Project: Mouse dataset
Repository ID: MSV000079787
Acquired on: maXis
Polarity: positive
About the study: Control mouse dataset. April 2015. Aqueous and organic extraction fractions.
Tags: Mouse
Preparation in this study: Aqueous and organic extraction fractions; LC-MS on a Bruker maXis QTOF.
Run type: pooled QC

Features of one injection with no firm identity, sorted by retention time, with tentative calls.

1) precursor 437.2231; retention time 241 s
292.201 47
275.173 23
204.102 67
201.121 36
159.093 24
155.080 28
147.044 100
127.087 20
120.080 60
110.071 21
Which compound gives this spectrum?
Losses from the precursor: C6H10O5 to 275.173. Formula: undetermined. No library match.

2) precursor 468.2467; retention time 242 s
292.199 56
235.105 38
234.113 68 C13H16NO3+
226.153 38 C11H20N3O2+
204.100 56 C12H14NO2+
201.123 81 C9H17N2O3+
177.054 100 C10H9O3+
136.076 58 C8H10NO+
120.080 94 C8H10N+
110.070 60 C5H8N3+
Which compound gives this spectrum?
C26H34N3O5+; most likely C26H33N3O5 as [M+H]+. No structure assigned. This scan alone may not settle the call. Estimated probability 0.83.
Possible structures for C26H33N3O5 [M+H]+ (probability): COc1cc(C=CC(=O)NCCCNCCCCNC(=O)C=Cc2ccc(O)cc2)ccc1O (0.28) | COc1cc(C=CC(=O)NCCCN(CCCCN)C(=O)C=Cc2ccc(O)cc2)ccc1O (0.09) | COc1cc(C=CC(=O)NCCCCNCCCNC(=O)C=Cc2ccc(O)cc2)ccc1O (0.09) | COc1cc(C=CC(=O)N(CCCN)CCCCNC(=O)C=Cc2ccc(O)cc2)ccc1O (0.08) | COc1cc(C=CC(=O)NCCCCN(CCCN)C(=O)C=Cc2ccc(O)cc2)ccc1O (0.05) | other (0.41)

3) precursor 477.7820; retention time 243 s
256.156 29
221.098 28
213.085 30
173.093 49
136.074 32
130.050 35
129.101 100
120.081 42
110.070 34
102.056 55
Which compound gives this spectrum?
Low-mass fragments fit 130.050 C5H8NO3+, 120.081 C8H10N+, 102.056 C4H8NO2+. Formula: undetermined. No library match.

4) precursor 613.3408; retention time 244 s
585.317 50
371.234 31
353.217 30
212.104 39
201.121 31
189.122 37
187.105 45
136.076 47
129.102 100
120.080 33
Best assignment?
Low-mass fragments fit 136.076 C8H10NO+. Formula: undetermined. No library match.

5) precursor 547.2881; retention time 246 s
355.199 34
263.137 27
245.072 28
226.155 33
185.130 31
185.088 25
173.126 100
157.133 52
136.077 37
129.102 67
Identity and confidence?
Low-mass fragments fit 136.077 C8H10NO+. Formula: undetermined. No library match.

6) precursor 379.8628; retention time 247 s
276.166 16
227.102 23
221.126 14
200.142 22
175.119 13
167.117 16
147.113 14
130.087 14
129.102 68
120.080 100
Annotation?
Low-mass fragments fit 130.087 C6H12NO2+. Formula: undetermined. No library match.

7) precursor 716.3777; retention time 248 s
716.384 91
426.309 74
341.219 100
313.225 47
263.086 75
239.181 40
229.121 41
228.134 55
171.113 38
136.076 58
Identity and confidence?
Formula: undetermined. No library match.

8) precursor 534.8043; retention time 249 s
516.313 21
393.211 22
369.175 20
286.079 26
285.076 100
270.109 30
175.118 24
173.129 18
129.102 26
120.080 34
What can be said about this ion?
Formula: undetermined. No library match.

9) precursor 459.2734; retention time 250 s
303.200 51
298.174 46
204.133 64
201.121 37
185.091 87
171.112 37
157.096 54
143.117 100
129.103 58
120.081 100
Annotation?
Low-mass fragments fit 120.081 C8H10N+. Formula: undetermined. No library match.

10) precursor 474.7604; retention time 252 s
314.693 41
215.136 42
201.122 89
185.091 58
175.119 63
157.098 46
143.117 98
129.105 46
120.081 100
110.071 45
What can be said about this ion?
Low-mass fragments fit 120.081 C8H10N+. Formula: undetermined. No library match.

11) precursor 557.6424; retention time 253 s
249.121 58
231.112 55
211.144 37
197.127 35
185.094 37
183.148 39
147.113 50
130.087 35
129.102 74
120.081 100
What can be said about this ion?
Low-mass fragments fit 120.081 C8H10N+. Formula: undetermined. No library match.

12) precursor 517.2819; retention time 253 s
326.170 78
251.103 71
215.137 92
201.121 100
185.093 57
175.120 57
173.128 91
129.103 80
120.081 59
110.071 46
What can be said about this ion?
Low-mass fragments fit 120.081 C8H10N+. Formula: undetermined. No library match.

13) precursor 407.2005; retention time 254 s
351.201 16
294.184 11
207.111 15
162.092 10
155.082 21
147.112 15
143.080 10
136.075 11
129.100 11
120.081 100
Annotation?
Low-mass fragments fit 147.112 C6H15N2O2+, 120.081 C8H10N+. Formula: undetermined. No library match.

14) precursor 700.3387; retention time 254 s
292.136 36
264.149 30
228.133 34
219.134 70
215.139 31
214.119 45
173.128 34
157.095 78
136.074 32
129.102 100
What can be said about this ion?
Formula: undetermined. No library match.

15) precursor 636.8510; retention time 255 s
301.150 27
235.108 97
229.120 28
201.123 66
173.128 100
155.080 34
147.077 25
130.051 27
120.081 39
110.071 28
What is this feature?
Low-mass fragments fit 120.081 C8H10N+. Formula: undetermined. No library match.

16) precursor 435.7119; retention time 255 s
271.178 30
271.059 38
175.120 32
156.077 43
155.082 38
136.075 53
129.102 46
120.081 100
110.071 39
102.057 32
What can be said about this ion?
Low-mass fragments fit 120.081 C8H10N+. Formula: undetermined. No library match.

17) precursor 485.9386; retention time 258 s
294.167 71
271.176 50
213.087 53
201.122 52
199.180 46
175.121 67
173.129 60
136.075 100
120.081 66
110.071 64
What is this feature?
Low-mass fragments fit 120.081 C8H10N+. Formula: undetermined. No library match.

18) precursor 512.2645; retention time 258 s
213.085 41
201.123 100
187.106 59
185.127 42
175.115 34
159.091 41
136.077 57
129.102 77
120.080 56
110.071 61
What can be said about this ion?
Low-mass fragments fit 136.077 C8H10NO+. Formula: undetermined. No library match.

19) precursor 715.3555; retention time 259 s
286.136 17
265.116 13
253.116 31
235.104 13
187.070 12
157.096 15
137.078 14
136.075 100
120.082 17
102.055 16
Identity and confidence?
Low-mass fragments fit 120.082 C8H10N+, 102.055 C4H8NO2+. Formula: undetermined. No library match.

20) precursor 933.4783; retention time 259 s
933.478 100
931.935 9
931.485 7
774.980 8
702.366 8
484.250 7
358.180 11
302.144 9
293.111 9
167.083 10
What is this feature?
Tentative composition C46H65N10O11+. This ion alone may not settle the call. Estimated probability 0.55.

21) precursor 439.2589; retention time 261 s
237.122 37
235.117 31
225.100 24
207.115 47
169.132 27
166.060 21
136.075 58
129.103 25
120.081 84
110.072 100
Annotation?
Low-mass fragments fit 120.081 C8H10N+. Formula: undetermined. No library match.

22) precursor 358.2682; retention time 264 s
246.192 10
245.185 35 C12H25N2O3+
227.174 26 C12H23N2O2+
199.179 100 C11H23N2O+
187.143 43 C9H19N2O2+
175.037 10
157.106 12
147.045 13 C9H7O2+
146.119 16 C7H16NO2+
120.081 22 C8H10N+
Which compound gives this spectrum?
C18H36N3O4+; most likely C18H35N3O4 as [M+H]+. No structure assigned. Estimated probability 0.77.
Possible structures for C18H35N3O4 [M+H]+ (probability): Leu-Ile-Ile, CCC(C)C(NC(=O)C(NC(=O)C(N)CC(C)C)C(C)CC)C(=O)O (0.23) | Leu-leu-leu, CC(C)CC(N)C(=O)NC(CC(C)C)C(=O)NC(CC(C)C)C(=O)O (0.12) | Ile-Ile-Ile, CCC(C)C(N)C(=O)NC(C(=O)NC(C(=O)O)C(C)CC)C(C)CC (0.11) | Leu-Leu-Ile, CCC(C)C(NC(=O)C(CC(C)C)NC(=O)C(N)CC(C)C)C(=O)O (0.09) | Ile-Leu-Leu, CCC(C)C(N)C(=O)NC(CC(C)C)C(=O)NC(CC(C)C)C(=O)O (0.04) | other (0.41)

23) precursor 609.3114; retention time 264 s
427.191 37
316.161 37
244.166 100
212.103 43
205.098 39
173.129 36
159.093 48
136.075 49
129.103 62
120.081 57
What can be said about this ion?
Low-mass fragments fit 120.081 C8H10N+. Formula: undetermined. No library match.

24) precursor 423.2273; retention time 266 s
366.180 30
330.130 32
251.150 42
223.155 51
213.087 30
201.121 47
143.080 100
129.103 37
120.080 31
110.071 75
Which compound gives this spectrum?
Formula: undetermined. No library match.

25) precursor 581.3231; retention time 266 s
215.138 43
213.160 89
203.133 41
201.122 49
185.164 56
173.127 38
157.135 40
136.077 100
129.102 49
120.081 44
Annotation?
Low-mass fragments fit 136.077 C8H10NO+, 120.081 C8H10N+. Formula: undetermined. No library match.

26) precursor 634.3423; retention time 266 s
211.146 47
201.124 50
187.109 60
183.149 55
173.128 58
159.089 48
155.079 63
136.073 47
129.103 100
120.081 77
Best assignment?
Low-mass fragments fit 120.081 C8H10N+. Formula: undetermined. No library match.

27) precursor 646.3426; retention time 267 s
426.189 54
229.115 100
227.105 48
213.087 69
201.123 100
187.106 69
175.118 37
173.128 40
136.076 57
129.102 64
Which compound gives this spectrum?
Formula: undetermined. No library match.

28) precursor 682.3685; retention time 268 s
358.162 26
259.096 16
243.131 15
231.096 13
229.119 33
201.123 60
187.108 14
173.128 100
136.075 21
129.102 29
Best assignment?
Formula: undetermined. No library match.

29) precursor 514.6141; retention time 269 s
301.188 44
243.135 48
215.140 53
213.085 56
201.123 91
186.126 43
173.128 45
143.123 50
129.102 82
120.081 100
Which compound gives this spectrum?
Low-mass fragments fit 120.081 C8H10N+. Formula: undetermined. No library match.

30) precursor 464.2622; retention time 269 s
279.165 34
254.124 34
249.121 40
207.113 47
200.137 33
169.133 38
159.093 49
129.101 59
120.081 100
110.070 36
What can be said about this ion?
Low-mass fragments fit 120.081 C8H10N+. Formula: undetermined. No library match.

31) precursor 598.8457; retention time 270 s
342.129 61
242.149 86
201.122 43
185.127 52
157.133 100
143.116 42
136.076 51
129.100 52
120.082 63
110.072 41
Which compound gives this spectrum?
Low-mass fragments fit 120.082 C8H10N+. Formula: undetermined. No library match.

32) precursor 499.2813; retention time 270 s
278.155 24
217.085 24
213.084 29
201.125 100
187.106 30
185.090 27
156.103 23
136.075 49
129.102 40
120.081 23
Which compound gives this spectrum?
Low-mass fragments fit 156.103 C8H14NO2+, 120.081 C8H10N+. Formula: undetermined. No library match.

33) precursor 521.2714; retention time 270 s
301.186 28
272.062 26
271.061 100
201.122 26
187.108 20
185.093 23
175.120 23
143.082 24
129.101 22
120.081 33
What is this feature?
Low-mass fragments fit 120.081 C8H10N+. Formula: undetermined. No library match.

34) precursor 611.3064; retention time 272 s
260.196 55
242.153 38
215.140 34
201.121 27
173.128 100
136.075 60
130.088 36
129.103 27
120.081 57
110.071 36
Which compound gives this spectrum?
Low-mass fragments fit 120.081 C8H10N+. Formula: undetermined. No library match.
